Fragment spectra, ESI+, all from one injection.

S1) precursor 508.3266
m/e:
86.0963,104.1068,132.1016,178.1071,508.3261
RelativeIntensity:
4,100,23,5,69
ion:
C5H12N+,C5H14NO+,C6H14NO2+,C7H16NO4+,C28H46NO7+ (precursor)
Annotation: Likely CCC=CCC=CCC=CCC=CCC=CCC(=O)OCC(O)COC(OCC[N+](C)(C)C)C(=O)[O-] or a close isomer (C28H45NO7, [M+H]+). Retention 9.5 min.
Ranked candidates for C28H45NO7 [M+H]+: CCC=CCC=CCC=CCC=CCC=CCC(=O)OCC(O)COC(OCC[N+](C)(C)C)C(=O)[O-], p=71%; not listed, p=29%

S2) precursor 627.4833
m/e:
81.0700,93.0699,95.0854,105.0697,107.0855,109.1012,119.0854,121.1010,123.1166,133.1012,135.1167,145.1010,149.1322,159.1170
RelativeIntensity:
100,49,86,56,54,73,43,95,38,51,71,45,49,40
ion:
C6H9+,C7H9+,C7H11+,C8H9+,C8H11+,C8H13+,C9H11+,-,C9H15+,-,C10H15+,-,C11H17+,-
Annotation: Ion C36H67O8+, likely [M+H]+ of C36H66O8; structure open. Retention 9.5 min.

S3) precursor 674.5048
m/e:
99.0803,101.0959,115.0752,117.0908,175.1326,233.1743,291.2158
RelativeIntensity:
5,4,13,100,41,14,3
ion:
C6H11O+,C6H13O+,C6H11O2+,C6H13O2+,C9H19O3+,C12H25O4+,-
Annotation: [M+NH4]+ of C33H68O12, probably PPG (11), CC(O)COC(C)COC(C)COC(C)COC(C)COC(C)COC(C)COC(C)COC(C)COC(C)COC(C)CO. Likely class: Organooxygen compounds. Retention 9.5 min.
Ranked candidates for C33H68O12 [M+NH4]+: PPG (11), CC(O)COC(C)COC(C)COC(C)COC(C)COC(C)COC(C)COC(C)COC(C)COC(C)COC(C)CO, p=71%; not listed, p=29%

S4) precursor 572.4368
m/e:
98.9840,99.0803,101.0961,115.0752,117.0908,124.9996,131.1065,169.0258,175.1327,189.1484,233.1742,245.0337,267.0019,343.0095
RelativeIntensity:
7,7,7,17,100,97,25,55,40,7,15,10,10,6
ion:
-,C6H11O+,C6H13O+,C6H11O2+,C6H13O2+,-,C7H15O2+,-,C9H19O3+,C10H21O3+,C12H25O4+,-,-,-
Annotation: Ion C28H62NO10+, likely [M+NH4]+ of C28H58O10; structure open. A better scan would help confirm this. Retention 9.6 min.
Ranked candidates for C28H58O10 [M+NH4]+: COCC(C)OCC(C)OCC(C)OCC(C)OCC(C)OCC(C)OCC(C)OCC(C)OCC(C)O, p=20%; COC(C)COC(C)COC(C)COC(C)COC(C)COC(C)COC(C)COC(C)COC(C)CO, p=7%; not listed, p=73%

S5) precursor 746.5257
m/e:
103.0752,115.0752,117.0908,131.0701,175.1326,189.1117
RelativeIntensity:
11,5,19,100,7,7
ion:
C5H11O2+,C6H11O2+,C6H13O2+,C6H11O3+,C9H19O3+,C9H17O4+
Annotation: Ion C36H76NO14+, likely [M+NH4]+ of C36H72O14; structure open. Retention 9.8 min.
Ranked candidates for C36H72O14 [M+NH4]+: CC(O)COC(C)COC(C)COC(C)COC(C)COC(C)COC(C)COC(C)COC(C)COC(C)COC(C)COC(C)C(=O)O (in silico), p=10%; CC(O)COC(C)COC(C)COC(C)COC(C)COC(C)COC(C)COC(C)COC(C)COC(C)COC(C)COCCC(=O)O, p=5%; not listed, p=85%

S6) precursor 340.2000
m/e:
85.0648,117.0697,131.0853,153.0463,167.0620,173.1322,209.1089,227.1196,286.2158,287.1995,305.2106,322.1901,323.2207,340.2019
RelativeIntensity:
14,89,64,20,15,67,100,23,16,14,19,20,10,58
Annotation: Losses from the precursor: H2O to 322.1901. By mass alone: 173.1322 C13H17+, 131.0853 C10H11+, 117.0697 C9H9+, 85.0648 C5H9O+. Retention 9.8 min.

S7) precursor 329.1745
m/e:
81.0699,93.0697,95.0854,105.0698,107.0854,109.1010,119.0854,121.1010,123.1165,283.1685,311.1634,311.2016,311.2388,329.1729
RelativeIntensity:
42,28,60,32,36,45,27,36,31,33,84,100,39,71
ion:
C6H9+,C7H9+,C7H11+,C8H9+,C8H11+,C8H13+,C9H11+,-,C9H15+,C19H23O2+,C20H23O3+,-,-,C20H25O4+ (precursor)
Annotation: Ion formula C20H25O4+; adduct and structure open. Retention 9.8 min.

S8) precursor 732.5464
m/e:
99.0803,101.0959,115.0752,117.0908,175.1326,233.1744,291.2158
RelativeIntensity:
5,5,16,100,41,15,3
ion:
C6H11O+,C6H13O+,C6H11O2+,C6H13O2+,C9H19O3+,C12H25O4+,-
Annotation: [M+NH4]+ of C36H74O13, probably PPG (12), CC(O)COC(C)COC(C)COC(C)COC(C)COC(C)COC(C)COC(C)COC(C)COC(C)COC(C)COC(C)CO. Retention 9.8 min.
Ranked candidates for C36H74O13 [M+NH4]+: PPG (12), CC(O)COC(C)COC(C)COC(C)COC(C)COC(C)COC(C)COC(C)COC(C)COC(C)COC(C)COC(C)CO, p=89%; not listed, p=11%

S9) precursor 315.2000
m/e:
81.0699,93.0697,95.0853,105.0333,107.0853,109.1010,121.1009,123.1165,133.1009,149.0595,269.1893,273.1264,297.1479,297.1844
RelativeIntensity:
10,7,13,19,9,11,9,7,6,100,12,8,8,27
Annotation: Probably not a sample metabolite as such: calcium adduct ion, CaC16H34NCl+. Retention 9.9 min.

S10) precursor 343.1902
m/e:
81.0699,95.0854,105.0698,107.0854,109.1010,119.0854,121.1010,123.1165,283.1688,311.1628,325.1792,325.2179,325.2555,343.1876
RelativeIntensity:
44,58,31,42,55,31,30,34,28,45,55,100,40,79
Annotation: Losses from the precursor: H2O to 325.1792, CH4O to 311.1628, C2H4O2 to 283.1688. By mass alone: 123.1165 C9H15+, 119.0854 C9H11+, 109.1010 C8H13+, 107.0854 C8H11+, 105.0698 C8H9+, 95.0854 C7H11+, 81.0699 C6H9+. Retention 10.0 min.

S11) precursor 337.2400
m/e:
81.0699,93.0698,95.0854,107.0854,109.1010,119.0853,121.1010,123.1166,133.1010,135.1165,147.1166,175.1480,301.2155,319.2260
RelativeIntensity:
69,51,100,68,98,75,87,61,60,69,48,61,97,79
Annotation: By mass alone: 135.1165 C10H15+, 123.1166 C9H15+, 119.0853 C9H11+, 109.1010 C8H13+, 107.0854 C8H11+, 95.0854 C7H11+, 93.0698 C7H9+, 81.0699 C6H9+. Retention 10.0 min.

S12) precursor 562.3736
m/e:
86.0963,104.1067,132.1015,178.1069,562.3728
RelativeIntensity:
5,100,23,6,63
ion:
C5H12N+,C5H14NO+,C6H14NO2+,C7H16NO4+,C32H52NO7+ (precursor)
Annotation: Tentatively LDGCC 22:6, CCC=CCC=CCC=CCC=CCC=CCC=CCCC(=O)OCC(O)COC(OCC[N+](C)(C)C)C(=O)[O-] or a related isomer (C32H51NO7, [M+H]+). Likely class: Glycerolipids. Retention 10.1 min.
Ranked candidates for C32H51NO7 [M+H]+: LDGCC 22:6, CCC=CCC=CCC=CCC=CCC=CCC=CCCC(=O)OCC(O)COC(OCC[N+](C)(C)C)C(=O)[O-], p=66%; CCC=CCC=CCC=CCC=CCC=CCC=CCCC(=O)OC(CO)COC(OCC[N+](C)(C)C)C(=O)[O-] (in silico), p=3%; not listed, p=31%

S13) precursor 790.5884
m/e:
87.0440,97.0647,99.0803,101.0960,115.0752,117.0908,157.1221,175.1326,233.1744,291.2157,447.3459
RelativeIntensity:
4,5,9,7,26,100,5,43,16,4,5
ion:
C4H7O2+,C6H9O+,C6H11O+,C6H13O+,C6H11O2+,C6H13O2+,C9H17O2+,C9H19O3+,C12H25O4+,-,-
Annotation: [M+NH4]+ of C39H80O14, probably CC(O)COC(C)COC(C)COC(C)COC(C)COC(C)COC(C)COC(C)COC(C)COC(C)COC(C)COC(C)COC(C)CO. Likely class: Organooxygen compounds. Retention 10.1 min.
Ranked candidates for C39H80O14 [M+NH4]+: CC(O)COC(C)COC(C)COC(C)COC(C)COC(C)COC(C)COC(C)COC(C)COC(C)COC(C)COC(C)COC(C)CO, p=76%; not listed, p=24%

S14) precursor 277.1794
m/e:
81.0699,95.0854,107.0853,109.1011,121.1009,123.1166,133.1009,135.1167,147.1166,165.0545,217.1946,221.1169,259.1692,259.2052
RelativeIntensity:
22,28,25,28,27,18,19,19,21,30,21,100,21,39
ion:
C6H9+,C7H11+,C8H11+,C8H13+,-,C9H15+,-,C10H15+,-,C9H9O3+,-,C13H17O3+,C17H23O2+,-
Annotation: Ion C17H25O3+, likely [M+H]+ of C17H24O3; structure open. Retention 10.2 min.

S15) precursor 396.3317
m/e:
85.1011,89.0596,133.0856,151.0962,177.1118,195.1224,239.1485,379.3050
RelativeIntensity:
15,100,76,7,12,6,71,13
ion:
C6H13+,C4H9O2+,-,C6H15O4+,C8H17O4+,C8H19O5+,C10H23O6+,C20H43O6+
Annotation: Tentatively 2-[2-[2-[2-(2-decoxyethoxy)ethoxy]ethoxy]ethoxy]ethanol, CCCCCCCCCCOCCOCCOCCOCCOCCO or a related isomer (C20H42O6, [M+NH4]+). Likely class: Organooxygen compounds. Retention 10.3 min.
Ranked candidates for C20H42O6 [M+NH4]+: 2-[2-[2-[2-(2-decoxyethoxy)ethoxy]ethoxy]ethoxy]ethanol, CCCCCCCCCCOCCOCCOCCOCCOCCO, p=57%; CCCCC(C)CCCCOCCOCCOCCOCCOCCO, p=6%; CCCCCC(CCC)COCCOCCOCCOCCOCCO, p=4%; not listed, p=33%

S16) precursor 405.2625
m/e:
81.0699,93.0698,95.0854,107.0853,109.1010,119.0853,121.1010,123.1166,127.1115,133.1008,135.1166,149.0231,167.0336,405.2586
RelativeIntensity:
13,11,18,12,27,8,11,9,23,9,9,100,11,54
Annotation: Candidate ion formulas, none certain: C24H37O5+, score 0.63. Under C24H37O5+: fragments: 167.0336 C8H7O4+, 149.0231 C8H5O3+, 135.1166 C10H15+, 127.1115 C8H15O+, 123.1166 C9H15+, 119.0853 C9H11+, 109.1010 C8H13+, 107.0853 C8H11+, 95.0854 C7H11+, 93.0698 C7H9+, 81.0699 C6H9+. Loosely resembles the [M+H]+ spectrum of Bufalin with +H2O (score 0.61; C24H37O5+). Retention 10.4 min.

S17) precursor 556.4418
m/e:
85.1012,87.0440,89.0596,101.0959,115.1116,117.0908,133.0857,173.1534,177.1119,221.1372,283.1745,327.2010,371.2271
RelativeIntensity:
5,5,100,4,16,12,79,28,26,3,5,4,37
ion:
C6H13+,C4H7O2+,C4H9O2+,-,C7H15O+,C6H13O2+,-,C10H21O2+,C8H17O4+,-,C12H27O7+,-,C16H35O9+
Annotation: Likely Octaethylene glycol monododecyl ether, CCCCCCCCCCCCOCCOCCOCCOCCOCCOCCOCCOCCO or a close isomer (C28H58O9, [M+NH4]+). Likely class: Organooxygen compounds. Retention 10.6 min.
Ranked candidates for C28H58O9 [M+NH4]+: Octaethylene glycol monododecyl ether, CCCCCCCCCCCCOCCOCCOCCOCCOCCOCCOCCOCCO, p=72%; not listed, p=28%

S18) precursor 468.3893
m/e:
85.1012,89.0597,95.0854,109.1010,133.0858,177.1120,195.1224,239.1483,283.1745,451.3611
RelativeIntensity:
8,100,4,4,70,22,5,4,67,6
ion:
C6H13+,-,C7H11+,C8H13+,-,-,C8H19O5+,C10H23O6+,C12H27O7+,C24H51O7+
Annotation: Ion C24H54NO7+, likely [M+NH4]+ of C24H50O7; structure open. Retention 10.6 min.
Ranked candidates for C24H50O7 [M+NH4]+: Hexaethylene glycol monododecyl ether, CCCCCCCCCCCCOCCOCCOCCOCCOCCOCCO, p=38%; CCCCCCCCCCC(C)OCCOCCOCCOCCOCCOCCO (in silico), p=5%; not listed, p=57%

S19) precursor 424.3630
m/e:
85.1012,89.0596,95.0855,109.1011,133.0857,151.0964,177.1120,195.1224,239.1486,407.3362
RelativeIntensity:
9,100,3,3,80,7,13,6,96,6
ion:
C6H13+,-,-,-,-,C6H15O4+,-,C8H19O5+,C10H23O6+,C22H47O6+
Annotation: Likely Laureth-5, CCCCCCCCCCCCOCCOCCOCCOCCOCCO or a close isomer (C22H46O6, [M+NH4]+). Likely class: Organooxygen compounds. Retention 10.6 min.
Ranked candidates for C22H46O6 [M+NH4]+: Laureth-5, CCCCCCCCCCCCOCCOCCOCCOCCOCCO, p=80%; not listed, p=20%

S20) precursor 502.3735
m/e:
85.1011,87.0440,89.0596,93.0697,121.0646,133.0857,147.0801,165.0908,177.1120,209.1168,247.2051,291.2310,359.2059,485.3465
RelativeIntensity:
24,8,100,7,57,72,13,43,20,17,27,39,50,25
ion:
C6H13+,C4H7O2+,-,C7H9+,C8H9O+,-,C10H11O+,C10H13O2+,-,C12H17O3+,C17H27O+,-,C18H31O7+,C27H49O7+
Annotation: Tentatively CCCCCCCCCc1ccc(OCCOCCOCCOCCOCCOCCO)cc1 or a related isomer (C27H48O7, [M+NH4]+). Likely class: Benzene and substituted derivatives. Retention 10.7 min.
Ranked candidates for C27H48O7 [M+NH4]+: CCCCCCC(C)(C)c1ccc(OCCOCCOCCOCCOCCOCCO)cc1, p=21%; CCCCCCCCCc1ccc(OCCOCCOCCOCCOCCOCCO)cc1, p=14%; not listed, p=65%

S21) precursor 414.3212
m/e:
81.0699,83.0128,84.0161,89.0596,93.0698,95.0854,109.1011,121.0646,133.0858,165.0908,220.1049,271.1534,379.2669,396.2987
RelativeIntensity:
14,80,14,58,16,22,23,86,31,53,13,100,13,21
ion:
C6H9+,C4H3O2+,-,-,C7H9+,C7H11+,C8H13+,C8H9O+,-,C10H13O2+,-,C14H23O5+,-,-
Annotation: Ion formula probably C23H44NO5+. A better scan would help confirm this. Retention 10.8 min.
Ranked candidates for C23H40O5 [M+NH4]+: Pimilprost, CCCCC(C)CC(O)C=CC1C(O)CC2CC(CCOCC(=O)OC)CC21, p=17%; not listed, p=83%

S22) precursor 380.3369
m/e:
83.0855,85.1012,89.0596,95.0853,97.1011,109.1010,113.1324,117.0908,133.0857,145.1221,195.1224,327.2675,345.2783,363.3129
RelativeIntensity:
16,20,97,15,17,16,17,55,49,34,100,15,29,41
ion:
C6H11+,C6H13+,-,C7H11+,C7H13+,C8H13+,C8H17+,C6H13O2+,-,C8H17O2+,C8H19O5+,-,-,-
Annotation: Tentatively 3,6,9,12-Tetraoxatetracosan-1-ol, CCCCCCCCCCCCOCCOCCOCCOCCO or a related isomer (C20H42O5, [M+NH4]+). Likely class: Organooxygen compounds. A better scan would help confirm this. Retention 10.8 min.
Ranked candidates for C20H42O5 [M+NH4]+: 3,6,9,12-Tetraoxatetracosan-1-ol, CCCCCCCCCCCCOCCOCCOCCOCCO, p=65%; 2-[2-[2-[2-(5-methylundecoxy)ethoxy]ethoxy]ethoxy]ethanol, CCCCCCC(C)CCCCOCCOCCOCCOCCO, p=3%; not listed, p=32%

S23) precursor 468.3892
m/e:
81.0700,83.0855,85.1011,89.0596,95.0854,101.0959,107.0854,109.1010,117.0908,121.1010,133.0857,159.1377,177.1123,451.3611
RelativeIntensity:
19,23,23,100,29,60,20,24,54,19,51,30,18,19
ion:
C6H9+,C6H11+,C6H13+,-,C7H11+,C6H13O+,C8H11+,C8H13+,C6H13O2+,-,-,C9H19O2+,-,C24H51O7+
Annotation: Ion C24H54NO7+, likely [M+NH4]+ of C24H50O7; structure open. Likely class: Organooxygen compounds. A better scan would help confirm this. Retention 10.9 min.
Ranked candidates for C24H50O7 [M+NH4]+: CCCCCCCCCCOCC(C)OCC(C)OCCOCCOCCOCCO (in silico), p=13%; not listed, p=87%

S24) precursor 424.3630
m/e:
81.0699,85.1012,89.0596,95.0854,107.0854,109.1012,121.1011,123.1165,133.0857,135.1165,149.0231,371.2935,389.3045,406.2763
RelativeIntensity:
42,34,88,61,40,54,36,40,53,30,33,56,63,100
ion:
C6H9+,C6H13+,-,C7H11+,C8H11+,C8H13+,-,C9H15+,-,C10H15+,-,-,-,-
Annotation: Ion formula C22H50NO6+; adduct and structure open. Likely class: Organooxygen compounds. A better scan would help confirm this. Retention 10.9 min.

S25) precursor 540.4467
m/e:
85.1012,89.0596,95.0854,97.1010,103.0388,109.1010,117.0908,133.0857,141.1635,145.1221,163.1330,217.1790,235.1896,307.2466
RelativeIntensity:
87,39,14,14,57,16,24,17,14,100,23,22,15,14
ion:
C6H13+,-,C7H11+,C7H13+,C4H7O3+,C8H13+,C6H13O2+,-,C10H21+,C8H17O2+,C8H19O3+,C12H25O3+,C12H27O4+,C16H35O5+
Annotation: Ion C28H62NO8+, likely [M+NH4]+ of C28H58O8; structure open. Retention 10.9 min.

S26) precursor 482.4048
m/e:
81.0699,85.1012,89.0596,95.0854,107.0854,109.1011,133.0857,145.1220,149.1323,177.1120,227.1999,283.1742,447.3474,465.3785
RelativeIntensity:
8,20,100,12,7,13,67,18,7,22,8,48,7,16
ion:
C6H9+,C6H13+,-,C7H11+,C8H11+,C8H13+,-,C8H17O2+,C11H17+,-,C14H27O2+,C12H27O7+,-,C25H53O7+
Annotation: Ion C25H56NO7+, likely [M+NH4]+ of C25H52O7; structure open. Retention 10.9 min.
Ranked candidates for C25H52O7 [M+NH4]+: CCCCCCCCCCCCCOCCOCCOCCOCCOCCOCCO, p=13%; CCCCCCCCCCCC(C)OCCOCCOCCOCCOCCOCCO (in silico), p=7%; not listed, p=80%

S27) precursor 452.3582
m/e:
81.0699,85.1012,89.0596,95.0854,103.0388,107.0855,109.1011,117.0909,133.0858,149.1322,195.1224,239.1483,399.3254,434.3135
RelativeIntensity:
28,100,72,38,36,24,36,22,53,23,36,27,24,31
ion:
C6H9+,C6H13+,C4H9O2+,C7H11+,C4H7O3+,C8H11+,C8H13+,C6H13O2+,-,C11H17+,C8H19O5+,C10H23O6+,-,-
Annotation: Ion C23H50NO7+, likely [M+NH4]+ of C23H46O7; structure open. A better scan would help confirm this. Retention 10.9 min.
Ranked candidates for C23H46O7 [M+NH4]+: CCCCCCCCCCCCCOC(=O)COCCOCCOCCOCCO, p=34%; CCCCCCCCCCCCCOCCOCCOCCOCCOCC(=O)O, p=4%; not listed, p=62%

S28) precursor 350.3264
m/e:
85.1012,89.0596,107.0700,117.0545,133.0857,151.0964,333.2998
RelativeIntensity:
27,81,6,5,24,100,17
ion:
C6H13+,-,C4H11O3+,C5H9O3+,-,C6H15O4+,C19H41O4+
Annotation: Tentatively 2-[2-(2-tridecoxyethoxy)ethoxy]ethanol, CCCCCCCCCCCCCOCCOCCOCCO or a related isomer (C19H40O4, [M+NH4]+). Likely class: Organooxygen compounds. Retention 11.0 min.
Ranked candidates for C19H40O4 [M+NH4]+: 2-[2-(2-tridecoxyethoxy)ethoxy]ethanol, CCCCCCCCCCCCCOCCOCCOCCO, p=56%; not listed, p=44%

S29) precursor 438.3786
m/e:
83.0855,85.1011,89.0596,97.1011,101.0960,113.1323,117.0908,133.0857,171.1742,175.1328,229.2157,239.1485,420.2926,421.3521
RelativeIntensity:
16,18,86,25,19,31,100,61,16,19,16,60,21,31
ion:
C6H11+,C6H13+,-,C7H13+,C6H13O+,C8H17+,C6H13O2+,-,C11H23O+,C9H19O3+,C14H29O2+,C10H23O6+,-,C23H49O6+
Annotation: Tentatively 2-[2-[2-[2-(2-tridecoxyethoxy)ethoxy]ethoxy]ethoxy]ethanol, CCCCCCCCCCCCCOCCOCCOCCOCCOCCO or a related isomer (C23H48O6, [M+NH4]+). Likely class: Organooxygen compounds. Retention 11.0 min.
Ranked candidates for C23H48O6 [M+NH4]+: 2-[2-[2-[2-(2-tridecoxyethoxy)ethoxy]ethoxy]ethoxy]ethanol, CCCCCCCCCCCCCOCCOCCOCCOCCOCCO, p=29%; not listed, p=71%
